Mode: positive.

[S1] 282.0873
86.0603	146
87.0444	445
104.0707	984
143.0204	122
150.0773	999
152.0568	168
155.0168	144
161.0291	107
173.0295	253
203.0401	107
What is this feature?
Fragments with one fitting formula: 150.0773 C6H8N5+, 104.0707 C4H10NO2+, 87.0444 C4H7O2+, 86.0603 C4H8NO+. RT = 0.2 min

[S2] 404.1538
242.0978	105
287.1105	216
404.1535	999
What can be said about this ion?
Ion formula probably C15H27NNaO10+. RT = 0.7 min.
Peak formulas, by exact mass: 404.1535: precursor; 287.1105: C11H20NaO7+

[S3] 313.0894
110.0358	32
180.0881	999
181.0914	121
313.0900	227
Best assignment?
Ion formula probably C12H18NaO8+. A better scan would help confirm this. Some main peaks are unassigned, so the spectrum may be mixed. RT = 0.7 min

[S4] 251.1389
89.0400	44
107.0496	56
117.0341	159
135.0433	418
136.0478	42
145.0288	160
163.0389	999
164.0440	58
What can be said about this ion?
[M+H]+ of C13H18N2O3, probably Caffeoyl putrescin, NCCCCNC(=O)C=Cc1ccc(O)c(O)c1. RT = 0.7 min.
Peak formulas, by exact mass: 163.0389: C9H7O3+ caffeoyl acylium; 135.0433: C8H7O2+; 117.0341: C8H5O+; 107.0496: C7H7O+
Candidates for C13H18N2O3 [M+H]+, with the chance of each: Caffeoyl putrescin, NCCCCNC(=O)C=Cc1ccc(O)c(O)c1, p=0.88; something else, p=0.12

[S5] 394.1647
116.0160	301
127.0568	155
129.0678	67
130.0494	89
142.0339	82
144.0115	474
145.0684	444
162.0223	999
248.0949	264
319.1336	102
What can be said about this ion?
Tentatively CCCC(O)CSCC(NC(=O)CCC(N)C(=O)O)C(=O)NCC(=O)O or a related isomer (C15H27N3O7S, [M+H]+). Class: Carboxylic acids and derivatives. RT = 1.0 min.
Peak formulas, by exact mass: 248.0949: C10H18NO4S+; 162.0223: C5H8NO3S+; 145.0684: C7H13OS+; 144.0115: C5H6NO2S+; 142.0339: C2H8NO6+; 130.0494: C5H8NO3+; 127.0568: C7H11S+; 116.0160: C4H6NOS+
Candidates for C15H27N3O7S [M+H]+, with the chance of each: NC(CCC(=O)NC(CSCCCCCO)C(=O)NCC(=O)O)C(=O)O, p=0.09; CC(C)(CCO)SCC(NC(=O)CCC(N)C(=O)O)C(=O)NCC(=O)O, p=0.09; CCCC(O)CSCC(NC(=O)CCC(N)C(=O)O)C(=O)NCC(=O)O, p=0.05; something else, p=0.77

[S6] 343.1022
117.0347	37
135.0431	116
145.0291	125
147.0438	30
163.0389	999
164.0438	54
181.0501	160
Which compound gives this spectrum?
Likely Caffeic acid hexoside, O=C(C=Cc1ccc(O)c(O)c1)OC1OC(CO)C(O)C(O)C1O or a close isomer (C15H18O9, [M+H]+). Class: Cinnamic acids and derivatives. RT = 1.1 min.
Peak formulas, by exact mass: 181.0501: C9H9O4+; 163.0389: C9H7O3+; 145.0291: C9H5O2+
Candidates for C15H18O9 [M+H]+, with the chance of each: Caffeic acid hexoside, O=C(C=Cc1ccc(O)c(O)c1)OC1OC(CO)C(O)C(O)C1O, p=0.30; Caffeic acid 3-glucoside, O=C(O)C=Cc1ccc(O)c(OC2OC(CO)C(O)C(O)C2O)c1, p=0.04; something else, p=0.66

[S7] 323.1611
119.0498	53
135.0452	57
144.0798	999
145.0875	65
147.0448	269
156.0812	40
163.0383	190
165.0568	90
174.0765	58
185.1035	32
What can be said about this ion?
Likely formula C16H22N2O5 ([M+H]+, ion C16H23N2O5+). RT = 1.1 min

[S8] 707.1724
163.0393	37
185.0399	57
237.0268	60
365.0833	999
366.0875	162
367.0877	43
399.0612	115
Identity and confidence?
Formula candidates: C34H31N2O15+ 0.44. RT = 1.1 min

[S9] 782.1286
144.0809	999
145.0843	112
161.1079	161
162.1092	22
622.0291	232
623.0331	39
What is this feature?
Fragments with one fitting formula: 161.1079 C10H13N2+, 144.0809 C10H10N+. RT = 1.2 min

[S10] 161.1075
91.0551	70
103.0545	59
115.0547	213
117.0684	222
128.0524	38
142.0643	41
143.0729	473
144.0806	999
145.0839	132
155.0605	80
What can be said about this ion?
[M+H]+ of C10H12N2, probably Tryptamine, NCCc1c[nH]c2ccccc12. Class: Indoles and derivatives. RT = 1.2 min.
Peak formulas, by exact mass: 144.0806: C10H10N+ loss of NH3; 143.0729: C10H9N+•; 115.0547: C9H7+ loss of CH6N2; 103.0545: C8H7+ loss of C2H6N2; 91.0551: C7H7+ loss of C3H6N2
Candidates for C10H12N2 [M+H]+, with the chance of each: Tryptamine, NCCc1c[nH]c2ccccc12, p=0.83; something else, p=0.17

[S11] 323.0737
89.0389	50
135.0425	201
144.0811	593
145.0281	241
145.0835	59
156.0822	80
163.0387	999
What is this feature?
Fragments with one fitting formula: 144.0811 C10H10N+, 89.0389 C7H5+. RT = 1.3 min

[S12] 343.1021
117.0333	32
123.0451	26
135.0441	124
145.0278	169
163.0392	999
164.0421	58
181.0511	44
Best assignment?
Likely Caffeic acid hexoside, O=C(C=Cc1ccc(O)c(O)c1)OC1OC(CO)C(O)C(O)C1O or a close isomer (C15H18O9, [M+H]+). RT = 1.7 min.
Peak formulas, by exact mass: 163.0392: C9H7O3+; 145.0278: C9H5O2+; 135.0441: C8H7O2+
Candidates for C15H18O9 [M+H]+, with the chance of each: Caffeic acid hexoside, O=C(C=Cc1ccc(O)c(O)c1)OC1OC(CO)C(O)C(O)C1O, p=0.39; Caffeic acid 3-glucoside, O=C(O)C=Cc1ccc(O)c(OC2OC(CO)C(O)C(O)C2O)c1, p=0.04; something else, p=0.57

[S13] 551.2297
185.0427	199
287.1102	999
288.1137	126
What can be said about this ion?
Ion formula probably C22H40NaO14+. RT = 1.8 min.
Peak formulas, by exact mass: 287.1102: C11H20NaO7+; 185.0427: C6H10NaO5+

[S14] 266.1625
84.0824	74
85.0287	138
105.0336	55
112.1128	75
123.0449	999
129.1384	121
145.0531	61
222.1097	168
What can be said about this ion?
Fragments with one fitting formula: 129.1384 C7H17N2+. RT = 1.8 min

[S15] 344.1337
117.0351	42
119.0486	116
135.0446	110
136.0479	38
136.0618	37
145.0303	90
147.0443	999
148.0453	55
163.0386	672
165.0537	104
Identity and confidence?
Likely formula C15H18O8 ([M+NH4]+, ion C15H22NO8+). RT = 1.8 min.
Peak formulas, by exact mass: 165.0537: C9H9O3+; 163.0386: C9H7O3+; 147.0443: C9H7O2+; 135.0446: C8H7O2+; 119.0486: C8H7O+

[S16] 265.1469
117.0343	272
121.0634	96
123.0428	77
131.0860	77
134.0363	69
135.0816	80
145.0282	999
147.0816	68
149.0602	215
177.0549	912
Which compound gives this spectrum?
Fragments with one fitting formula: 131.0860 C10H11+. RT = 1.9 min

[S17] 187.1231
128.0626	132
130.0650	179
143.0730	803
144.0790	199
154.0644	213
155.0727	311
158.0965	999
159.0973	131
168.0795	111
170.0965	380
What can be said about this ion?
[M+H]+ of C12H14N2; best candidate, uncertain: Tetrahydroharman, CC1NCCc2c1[nH]c1ccccc21. RT = 3.0 min.
Peak formulas, by exact mass: 170.0965: C12H12N+ loss of NH3; 158.0965: C11H12N+ loss of CH3N; 155.0727: C11H9N+•; 143.0730: C10H9N+•; 130.0650: C9H8N+ loss of C3H7N; 128.0626: C10H8+•
Candidates for C12H14N2 [M+H]+, with the chance of each: Tetrahydroharman, CC1NCCc2c1[nH]c1ccccc21, p=0.63; 1-methyl-2,3,4,5-tetrahydro-1H-pyrido[4,3-b]indole, CC1NCCc2[nH]c3ccccc3c21, p=0.06; something else, p=0.31

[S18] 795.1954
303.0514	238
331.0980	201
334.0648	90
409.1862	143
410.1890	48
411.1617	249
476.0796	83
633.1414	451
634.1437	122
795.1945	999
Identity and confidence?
Likely quercetin 3-rutinoside-7-galactoside, CC1OC(OCC2OC(Oc3c(-c4ccc(O)c(O)c4)oc4cc(OC5OC(CO)C(O)C(O)C5O)cc(O)c4c3=O)C(O)C(O)C2O)C(O)C(O)C1O or a close isomer (C33H40O21, [M+Na]+). Class: Flavonoids. RT = 3.1 min.
Peak formulas, by exact mass: 795.1945: precursor; 633.1414: C27H30NaO16+; 476.0796: C18H20O15+•; 411.1617: C18H28NaO9+; 409.1862: C21H29O8+
Candidates for C33H40O21 [M+Na]+, with the chance of each: CC1OC(OCC2OC(Oc3cc4c(=O)cc(OC5OC(CO)C(O)C(O)C5O)cc-4oc3-c3cc(O)c(O)c(O)c3)C(O)C(O)C2O)C(O)C(O)C1O, p=0.08; quercetin 3-rutinoside-7-galactoside, CC1OC(OCC2OC(Oc3c(-c4ccc(O)c(O)c4)oc4cc(OC5OC(CO)C(O)C(O)C5O)cc(O)c4c3=O)C(O)C(O)C2O)C(O)C(O)C1O, p=0.05; something else, p=0.87

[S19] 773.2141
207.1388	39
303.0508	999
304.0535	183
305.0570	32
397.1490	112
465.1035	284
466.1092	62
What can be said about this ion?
Tentatively CC1OC(OCC2OC(Oc3cc(O)c4c(=O)c(OC5OC(CO)C(O)C(O)C5O)c(-c5ccc(O)c(O)c5)oc4c3)C(O)C(O)C2O)C(O)C(O)C1O or a related isomer (C33H40O21, [M+H]+). Class: Flavonoids. RT = 3.1 min.
Peak formulas, by exact mass: 465.1035: C21H21O12+; 397.1490: C19H25O9+; 303.0508: C15H11O7+

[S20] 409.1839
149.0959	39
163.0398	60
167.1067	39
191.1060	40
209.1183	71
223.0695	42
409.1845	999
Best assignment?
Likely formula C19H30O8 ([M+Na]+, ion C19H30NaO8+). A better scan would help confirm this. RT = 3.1 min.
Peak formulas, by exact mass: 409.1845: precursor; 209.1183: C12H17O3+; 191.1060: C12H15O2+; 167.1067: C10H15O2+; 163.0398: C9H7O3+; 149.0959: C10H13O+

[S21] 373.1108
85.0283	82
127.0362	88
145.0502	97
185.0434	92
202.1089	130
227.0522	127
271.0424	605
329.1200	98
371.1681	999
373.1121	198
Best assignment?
Mass differences fit C6H10O4 to 227.0522. Fragments with one fitting formula: 85.0283 C4H5O2+. RT = 3.5 min

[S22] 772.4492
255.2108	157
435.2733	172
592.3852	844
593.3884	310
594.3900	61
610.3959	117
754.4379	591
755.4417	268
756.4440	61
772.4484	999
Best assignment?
Likely formula C39H65NO14 ([M+H]+, ion C39H66NO14+). Class: Steroids and steroid derivatives. RT = 3.6 min.
Peak formulas, by exact mass: 772.4484: precursor; 754.4379: C39H64NO13+ loss of H2O; 610.3959: C33H56NO9+; 592.3852: C33H54NO8+; 435.2733: C25H39O6+; 255.2108: C19H27+

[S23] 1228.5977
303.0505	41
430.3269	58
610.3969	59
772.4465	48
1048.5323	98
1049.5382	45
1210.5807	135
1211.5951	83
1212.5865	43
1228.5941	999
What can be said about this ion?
Likely formula C56H93NO28 ([M+H]+, ion C56H94NO28+). Class: Steroids and steroid derivatives. RT = 3.6 min.
Peak formulas, by exact mass: 1228.5941: precursor; 1211.5951: C56H93NO27+•; 1048.5323: C50H82NO22+; 772.4465: C39H66NO14+; 303.0505: C15H11O7+
Candidates for C56H93NO28 [M+H]+, with the chance of each: CC1C2NCC(COC3OC(CO)C(O)C(O)C3O)CC2(O)OC2CC3C4CCC5CC(OC6OC(CO)C(OC7OC(CO)C(O)C(OC8OCC(O)C(O)C8O)C7OC7OC(CO)C(O)C(O)C7O)C(O)C6O)CCC5(C)C4CCC3(C)C21, p=0.07; CC1C2C(CC3C4CCC5CC(OC6OC(CO)C(OC7OC(CO)C(O)C(OC8OCC(O)C(O)C8O)C7OC7OC(CO)C(O)C(O)C7O)C(O)C6O)CCC5(C)C4CCC32C)OC12NCC(COC1OC(CO)C(O)C(O)C1O)CC2O (in silico), p=0.03; something else, p=0.90

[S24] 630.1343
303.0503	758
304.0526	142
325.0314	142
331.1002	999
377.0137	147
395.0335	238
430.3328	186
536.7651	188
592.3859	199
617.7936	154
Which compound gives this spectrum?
No annotation. RT = 3.8 min

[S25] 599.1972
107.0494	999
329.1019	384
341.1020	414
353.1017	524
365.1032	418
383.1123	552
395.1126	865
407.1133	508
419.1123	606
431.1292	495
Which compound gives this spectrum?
[M+H]+ of C27H34O15, probably Phloretin + C-Hex, C-Hex, O=C(CCc1ccc(O)cc1)c1c(O)c(C2OC(CO)C(O)C(O)C2O)c(O)c(C2OC(CO)C(O)C(O)C2O)c1O. Class: Linear 1,3-diarylpropanoids. RT = 3.8 min.
Peak formulas, by exact mass: 419.1123: C24H19O7+; 341.1020: C19H17O6+; 329.1019: C18H17O6+; 107.0494: C7H7O+ hydroxybenzyl
Candidates for C27H34O15 [M+H]+, with the chance of each: Phloretin + C-Hex, C-Hex, O=C(CCc1ccc(O)cc1)c1c(O)c(C2OC(CO)C(O)C(O)C2O)c(O)c(C2OC(CO)C(O)C(O)C2O)c1O, p=0.76; O=C(CCc1cc(C2OC(CO)C(O)C(O)C2O)c(O)c(C2OC(CO)C(O)C(O)C2O)c1)c1c(O)cc(O)cc1O, p=0.04; something else, p=0.20

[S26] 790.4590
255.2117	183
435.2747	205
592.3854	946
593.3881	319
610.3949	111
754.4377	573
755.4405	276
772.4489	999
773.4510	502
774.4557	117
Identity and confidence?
Mass differences fit H2O to 772.4489, 2 H2O to 754.4377, C6H12O6 to 610.3949. RT = 3.8 min

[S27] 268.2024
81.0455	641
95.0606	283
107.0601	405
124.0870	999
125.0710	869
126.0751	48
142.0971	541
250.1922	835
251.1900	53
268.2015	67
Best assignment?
[M+H]+ of C14H25N3O2; best candidate, uncertain: CCCCCCCC(=O)NC(CO)Cc1cnc[nH]1. Class: Fatty Acyls. RT = 3.8 min.
Peak formulas, by exact mass: 268.2015: precursor; 250.1922: C14H24N3O+ loss of H2O; 142.0971: C6H12N3O+; 125.0710: C6H9N2O+; 124.0870: C6H10N3+; 107.0601: C6H7N2+; 95.0606: C5H7N2+; 81.0455: C4H5N2+
Candidates for C14H25N3O2 [M+H]+, with the chance of each: CCCCCCCC(=O)NC(CO)Cc1cnc[nH]1, p=0.64; something else, p=0.36

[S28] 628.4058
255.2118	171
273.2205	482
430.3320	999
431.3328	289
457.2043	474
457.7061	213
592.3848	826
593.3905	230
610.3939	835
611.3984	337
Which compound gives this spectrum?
Ion formula probably C33H58NO10+. This ion alone may not settle the call. RT = 3.8 min.
Peak formulas, by exact mass: 610.3939: C33H56NO9+ loss of H2O; 592.3848: C33H54NO8+ loss of 2 H2O; 430.3320: C27H44NO3+; 273.2205: C19H29O+; 255.2118: C19H27+

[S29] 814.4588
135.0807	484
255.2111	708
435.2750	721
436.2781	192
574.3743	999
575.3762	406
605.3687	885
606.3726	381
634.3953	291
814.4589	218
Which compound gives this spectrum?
Mass differences fit C6H12O6 to 634.3953. Fragments with one fitting formula: 135.0807 C9H11O+. RT = 3.9 min

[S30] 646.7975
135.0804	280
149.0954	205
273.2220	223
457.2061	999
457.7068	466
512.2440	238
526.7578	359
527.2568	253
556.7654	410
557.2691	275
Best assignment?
Fragments with one fitting formula: 135.0804 C9H11O+. RT = 3.9 min

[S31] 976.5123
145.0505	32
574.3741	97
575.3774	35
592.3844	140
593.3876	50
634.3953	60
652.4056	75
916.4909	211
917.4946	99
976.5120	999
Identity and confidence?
Mass differences fit C2H4O2 to 916.4909, C12H20O10 to 652.4056. Fragments with one fitting formula: 145.0505 C7H5N4+. RT = 4.0 min

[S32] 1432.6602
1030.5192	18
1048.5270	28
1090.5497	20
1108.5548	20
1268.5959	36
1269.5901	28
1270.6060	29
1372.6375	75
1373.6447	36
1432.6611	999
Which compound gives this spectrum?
Mass differences fit C2H4O2 to 1372.6375, C6H10O5 to 1270.6060, C12H20O10 to 1108.5548. RT = 4.0 min

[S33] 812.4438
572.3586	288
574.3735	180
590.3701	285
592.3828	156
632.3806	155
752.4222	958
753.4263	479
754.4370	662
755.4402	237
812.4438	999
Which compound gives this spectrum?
Mass differences fit C2H4O2 to 752.4222, C6H12O6 to 632.3806. RT = 4.0 min

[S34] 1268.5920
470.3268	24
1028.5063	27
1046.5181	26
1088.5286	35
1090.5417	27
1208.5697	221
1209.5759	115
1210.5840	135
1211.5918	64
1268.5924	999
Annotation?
Likely formula C58H93NO29 ([M+H]+, ion C58H94NO29+). RT = 4.0 min.
Peak formulas, by exact mass: 1268.5924: precursor; 1211.5918: C56H93NO27+•; 1210.5840: C56H92NO27+ loss of C2H2O2; 1209.5759: C56H91NO27+•; 1208.5697: C56H90NO27+ loss of C2H4O2; 1090.5417: C52H84NO23+; 1088.5286: C52H82NO23+; 1046.5181: C50H80NO22+; 1028.5063: C50H78NO21+; 470.3268: C29H44NO4+

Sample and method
Source given for the study: food metagenome
Acquired on: maXis
Preparation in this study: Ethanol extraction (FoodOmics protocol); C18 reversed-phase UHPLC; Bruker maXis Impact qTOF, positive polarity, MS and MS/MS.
Material: tomato
Method: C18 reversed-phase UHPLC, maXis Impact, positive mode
Extract: ethanol
Time: Day 5
Data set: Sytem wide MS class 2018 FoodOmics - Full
